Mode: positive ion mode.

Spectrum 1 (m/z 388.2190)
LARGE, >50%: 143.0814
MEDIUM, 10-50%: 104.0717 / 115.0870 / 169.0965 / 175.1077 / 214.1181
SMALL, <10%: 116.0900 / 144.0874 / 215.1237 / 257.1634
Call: By mass alone: 143.0814 C6H11N2O2+, 115.0870 C5H11N2O+. RT = 29 s

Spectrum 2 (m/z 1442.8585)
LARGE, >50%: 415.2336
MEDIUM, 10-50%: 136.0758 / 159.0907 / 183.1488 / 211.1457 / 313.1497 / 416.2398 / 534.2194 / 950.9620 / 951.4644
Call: By mass alone: 136.0758 C8H10NO+. Commonly read as 136.0758 (tyrosine immonium), though other structures fit. RT = 315 s

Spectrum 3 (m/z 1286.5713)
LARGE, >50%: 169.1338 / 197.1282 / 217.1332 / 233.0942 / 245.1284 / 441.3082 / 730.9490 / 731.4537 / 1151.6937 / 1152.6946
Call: By mass alone: 169.1338 C9H17N2O+. RT = 319 s

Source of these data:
Source given for the study: food metagenome
MS platform: maXis
Preparation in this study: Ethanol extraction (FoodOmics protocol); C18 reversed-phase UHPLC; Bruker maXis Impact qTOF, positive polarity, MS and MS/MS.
Study design: Food and beverage samples (tea, coffee, tomato, meat, milk and yogurt) were profiled by untargeted LC-MS/MS as part of a FoodOmics class project. The design is mainly a survey of food types, with some time-course tomato samples.
Run details: extract: ethanol; method: C18 reversed-phase UHPLC, maXis Impact, positive mode; material: yogurt
Data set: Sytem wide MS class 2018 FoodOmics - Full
